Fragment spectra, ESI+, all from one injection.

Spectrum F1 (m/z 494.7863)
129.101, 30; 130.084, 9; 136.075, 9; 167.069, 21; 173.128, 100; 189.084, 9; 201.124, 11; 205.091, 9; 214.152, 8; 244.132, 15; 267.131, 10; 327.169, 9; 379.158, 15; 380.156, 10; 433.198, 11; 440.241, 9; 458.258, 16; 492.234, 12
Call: Low-mass fragments fit 136.075 C8H10NO+. RT 239 s.

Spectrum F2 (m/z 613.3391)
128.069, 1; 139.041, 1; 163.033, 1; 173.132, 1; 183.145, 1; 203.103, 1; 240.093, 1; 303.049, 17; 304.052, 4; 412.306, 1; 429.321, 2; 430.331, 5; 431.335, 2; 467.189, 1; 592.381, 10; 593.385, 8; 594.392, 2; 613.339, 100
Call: Ion formula probably C26H54NaO14+. Another ion of the same compound would help confirm this. RT 243 s.

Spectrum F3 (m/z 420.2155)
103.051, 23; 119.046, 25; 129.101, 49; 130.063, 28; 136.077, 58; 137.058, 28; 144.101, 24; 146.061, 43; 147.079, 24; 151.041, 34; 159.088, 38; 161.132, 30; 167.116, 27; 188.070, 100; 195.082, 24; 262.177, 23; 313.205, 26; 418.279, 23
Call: Low-mass fragments fit 161.132 C12H17+. RT 255 s.

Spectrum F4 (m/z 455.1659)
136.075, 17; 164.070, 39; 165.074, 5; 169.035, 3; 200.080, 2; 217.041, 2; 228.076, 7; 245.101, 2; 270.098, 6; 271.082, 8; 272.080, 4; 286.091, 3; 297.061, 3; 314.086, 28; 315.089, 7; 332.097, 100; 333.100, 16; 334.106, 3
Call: Unassigned. RT 256 s.

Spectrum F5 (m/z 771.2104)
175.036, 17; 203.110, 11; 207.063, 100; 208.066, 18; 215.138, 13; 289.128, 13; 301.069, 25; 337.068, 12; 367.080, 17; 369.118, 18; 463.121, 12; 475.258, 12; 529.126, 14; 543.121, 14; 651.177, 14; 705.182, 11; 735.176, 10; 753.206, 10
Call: Ion formula C37H39O18+; adduct and structure open. A better scan would help confirm this. RT 258 s.
Annotated peaks: 463.121 C22H23O11+; 369.118 C17H21O9+; 367.080 C20H15O7+; 337.068 C19H13O6+; 301.069 C16H13O6+; 289.128 C13H21O7+; 207.063 C11H11O4+

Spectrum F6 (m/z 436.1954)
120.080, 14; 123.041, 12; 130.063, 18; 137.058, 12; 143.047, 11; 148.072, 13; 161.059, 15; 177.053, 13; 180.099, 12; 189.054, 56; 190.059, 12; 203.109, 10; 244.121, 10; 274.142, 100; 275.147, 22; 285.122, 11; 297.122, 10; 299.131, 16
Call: Ion formula probably C22H30NO8+. RT 264 s.
Annotated peaks: 274.142 C16H20NO3+; 189.054 C11H9O3+; 177.053 C10H9O3+; 161.059 C10H9O2+; 120.080 C8H10N+

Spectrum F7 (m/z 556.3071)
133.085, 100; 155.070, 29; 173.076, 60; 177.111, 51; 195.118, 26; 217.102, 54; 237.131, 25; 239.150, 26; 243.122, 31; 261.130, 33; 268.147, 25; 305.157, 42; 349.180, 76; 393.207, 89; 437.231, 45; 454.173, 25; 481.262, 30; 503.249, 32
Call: Low-mass fragments fit 155.070 C8H11O3+. RT 278 s.

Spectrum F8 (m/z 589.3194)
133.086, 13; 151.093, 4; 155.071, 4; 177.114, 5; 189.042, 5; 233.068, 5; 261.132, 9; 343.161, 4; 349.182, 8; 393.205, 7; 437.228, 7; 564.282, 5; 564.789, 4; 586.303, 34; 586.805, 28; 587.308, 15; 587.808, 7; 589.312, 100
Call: Low-mass fragments fit 133.086 C6H13O3+. Possible markers: 133.086 (polyethylene glycol unit). RT 281 s.

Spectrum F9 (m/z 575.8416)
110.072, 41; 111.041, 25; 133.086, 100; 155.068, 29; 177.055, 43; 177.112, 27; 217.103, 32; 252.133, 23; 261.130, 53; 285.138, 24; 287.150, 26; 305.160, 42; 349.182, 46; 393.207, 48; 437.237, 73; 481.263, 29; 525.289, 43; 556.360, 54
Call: Low-mass fragments fit 133.086 C6H13O3+. Possible markers: 133.086 (polyethylene glycol unit). RT 283 s.

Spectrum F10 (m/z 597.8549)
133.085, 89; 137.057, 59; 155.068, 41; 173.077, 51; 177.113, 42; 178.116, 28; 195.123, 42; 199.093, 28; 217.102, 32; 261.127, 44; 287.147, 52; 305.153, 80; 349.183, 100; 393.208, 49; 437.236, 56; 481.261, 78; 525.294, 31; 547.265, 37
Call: Not annotated. RT 285 s.

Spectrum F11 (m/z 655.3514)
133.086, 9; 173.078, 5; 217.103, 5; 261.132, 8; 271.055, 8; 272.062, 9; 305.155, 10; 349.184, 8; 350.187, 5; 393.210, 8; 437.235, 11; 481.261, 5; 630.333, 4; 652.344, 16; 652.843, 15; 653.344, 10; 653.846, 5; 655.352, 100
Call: Low-mass fragments fit 133.086 C6H13O3+. Possible markers: 133.086 (polyethylene glycol unit). RT 287 s.

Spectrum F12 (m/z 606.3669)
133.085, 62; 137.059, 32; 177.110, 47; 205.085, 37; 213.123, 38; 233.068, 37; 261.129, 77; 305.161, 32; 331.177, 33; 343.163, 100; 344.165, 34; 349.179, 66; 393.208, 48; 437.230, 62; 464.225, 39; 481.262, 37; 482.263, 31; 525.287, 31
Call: Low-mass fragments fit 133.085 C6H13O3+. Possible markers: 133.085 (polyethylene glycol unit). RT 288 s.

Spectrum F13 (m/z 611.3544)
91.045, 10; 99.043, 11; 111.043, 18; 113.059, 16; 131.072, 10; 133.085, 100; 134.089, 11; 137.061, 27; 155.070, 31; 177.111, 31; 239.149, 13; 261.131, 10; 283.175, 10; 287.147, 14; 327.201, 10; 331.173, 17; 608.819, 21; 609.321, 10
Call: Low-mass fragments fit 133.085 C6H13O3+. Possible markers: 133.085 (polyethylene glycol unit). RT 289 s.

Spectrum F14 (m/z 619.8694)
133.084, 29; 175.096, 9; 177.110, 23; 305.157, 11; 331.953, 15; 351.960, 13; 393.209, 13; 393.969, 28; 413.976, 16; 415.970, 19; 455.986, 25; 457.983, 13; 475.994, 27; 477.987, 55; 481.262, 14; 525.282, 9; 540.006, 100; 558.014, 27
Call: No confident match or formula. RT 291 s.

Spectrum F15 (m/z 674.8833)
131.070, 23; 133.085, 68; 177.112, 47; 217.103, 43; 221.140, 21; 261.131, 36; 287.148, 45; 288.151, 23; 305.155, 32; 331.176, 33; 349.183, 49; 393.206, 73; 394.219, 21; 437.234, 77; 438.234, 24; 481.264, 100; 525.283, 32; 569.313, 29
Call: Low-mass fragments fit 131.070 C6H11O3+. RT 292 s.

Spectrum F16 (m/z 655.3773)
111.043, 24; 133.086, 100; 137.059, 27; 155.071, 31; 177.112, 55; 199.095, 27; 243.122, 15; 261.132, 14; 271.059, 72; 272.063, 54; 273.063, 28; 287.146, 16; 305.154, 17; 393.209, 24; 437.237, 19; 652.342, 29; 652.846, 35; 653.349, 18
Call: Low-mass fragments fit 133.086 C6H13O3+. Possible markers: 133.086 (polyethylene glycol unit). RT 295 s.

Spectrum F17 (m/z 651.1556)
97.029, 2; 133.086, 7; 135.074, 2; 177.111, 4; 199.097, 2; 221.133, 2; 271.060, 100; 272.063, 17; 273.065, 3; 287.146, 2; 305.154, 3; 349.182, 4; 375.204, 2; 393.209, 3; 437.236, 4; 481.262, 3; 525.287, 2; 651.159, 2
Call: Ion formula probably C29H31O17+. RT 296 s.
Annotated peaks: 651.159 precursor; 271.060 C15H11O5+; 133.086 C6H13O3+

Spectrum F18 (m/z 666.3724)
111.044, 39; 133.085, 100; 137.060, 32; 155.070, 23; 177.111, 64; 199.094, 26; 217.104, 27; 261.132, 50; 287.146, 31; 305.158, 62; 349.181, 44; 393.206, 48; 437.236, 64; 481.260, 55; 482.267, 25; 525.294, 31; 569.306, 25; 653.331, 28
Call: Low-mass fragments fit 155.070 C8H11O3+, 133.085 C6H13O3+, 111.044 C6H7O2+. Possible markers: 133.085 (polyethylene glycol unit). RT 296 s.

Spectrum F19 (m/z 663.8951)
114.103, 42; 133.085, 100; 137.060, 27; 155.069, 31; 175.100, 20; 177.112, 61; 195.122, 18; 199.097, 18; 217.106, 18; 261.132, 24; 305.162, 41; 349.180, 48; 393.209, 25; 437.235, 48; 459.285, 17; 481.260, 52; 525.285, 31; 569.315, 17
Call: Low-mass fragments fit 137.060 C8H9O2+, 133.085 C6H13O3+. Possible markers: 133.085 (polyethylene glycol unit). RT 298 s.

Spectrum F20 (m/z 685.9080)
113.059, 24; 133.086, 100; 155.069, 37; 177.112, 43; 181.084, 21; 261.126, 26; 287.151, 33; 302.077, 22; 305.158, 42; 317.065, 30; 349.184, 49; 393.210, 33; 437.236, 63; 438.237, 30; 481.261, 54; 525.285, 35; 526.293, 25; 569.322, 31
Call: Low-mass fragments fit 133.086 C6H13O3+, 113.059 C6H9O2+. Possible markers: 133.086 (polyethylene glycol unit). RT 301 s.

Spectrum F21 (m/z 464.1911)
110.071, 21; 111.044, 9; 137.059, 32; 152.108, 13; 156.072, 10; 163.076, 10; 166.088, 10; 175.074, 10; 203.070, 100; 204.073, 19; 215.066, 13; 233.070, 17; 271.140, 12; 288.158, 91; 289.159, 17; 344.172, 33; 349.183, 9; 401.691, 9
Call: C23H30NO9+; most likely C23H29NO9 as [M+H]+. No structure assigned. A better scan would help confirm this. RT 301 s.
Annotated peaks: 288.158 C17H22NO3+; 271.140 C13H21NO5+•; 203.070 C12H11O3+; 175.074 C11H11O2+; 163.076 C10H11O2+; 137.059 C8H9O2+; 111.044 C6H7O2+
Chance of each structure for C23H29NO9 [M+H]+: 0.18 COc1cc(C=CC=CC(=O)N2CCCCC2)ccc1OC1OC(C(=O)O)C(O)C(O)C1O (in silico); 0.82 other

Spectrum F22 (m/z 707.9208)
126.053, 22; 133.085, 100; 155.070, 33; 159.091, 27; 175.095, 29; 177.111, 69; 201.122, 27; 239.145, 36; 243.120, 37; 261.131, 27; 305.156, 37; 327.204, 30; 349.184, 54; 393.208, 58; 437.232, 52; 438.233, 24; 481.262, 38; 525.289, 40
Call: Low-mass fragments fit 159.091 C10H11N2+, 155.070 C8H11O3+. Possible markers: 159.091 (tryptophan immonium). RT 303 s.

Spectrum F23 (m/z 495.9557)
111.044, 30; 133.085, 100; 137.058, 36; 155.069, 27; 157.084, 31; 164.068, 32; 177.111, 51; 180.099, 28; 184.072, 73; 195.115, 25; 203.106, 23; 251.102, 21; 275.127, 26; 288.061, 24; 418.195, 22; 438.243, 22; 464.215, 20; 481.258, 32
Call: Low-mass fragments fit 133.085 C6H13O3+, 111.044 C6H7O2+. Possible markers: 133.085 (polyethylene glycol unit). RT 309 s.

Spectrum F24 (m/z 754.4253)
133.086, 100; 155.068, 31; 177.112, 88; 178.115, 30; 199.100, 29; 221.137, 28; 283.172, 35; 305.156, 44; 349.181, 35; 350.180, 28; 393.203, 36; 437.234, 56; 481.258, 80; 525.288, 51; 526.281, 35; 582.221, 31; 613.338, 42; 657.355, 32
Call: Low-mass fragments fit 133.086 C6H13O3+. Possible markers: 133.086 (polyethylene glycol unit). RT 309 s.

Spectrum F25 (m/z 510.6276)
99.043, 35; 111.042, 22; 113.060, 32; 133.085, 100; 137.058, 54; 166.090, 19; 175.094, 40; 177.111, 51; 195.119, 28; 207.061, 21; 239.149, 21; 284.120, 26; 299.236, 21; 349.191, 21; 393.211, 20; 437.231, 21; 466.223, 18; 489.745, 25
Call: Low-mass fragments fit 133.085 C6H13O3+, 113.060 C6H9O2+. Possible markers: 133.085 (polyethylene glycol unit). RT 310 s.

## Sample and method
Listed for the study as a whole: Homo sapiens, Rattus norvegicus
MS platform: maXis
Preparation in this study: Stool extracts, C18 reversed-phase UHPLC, Bruker maXis Impact QTOF, positive polarity LC-MS/MS.
Material: stool
Method: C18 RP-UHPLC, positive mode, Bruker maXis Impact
Dataset: Global Stool Dataset - C18-LC-MS/MS Positive polarity
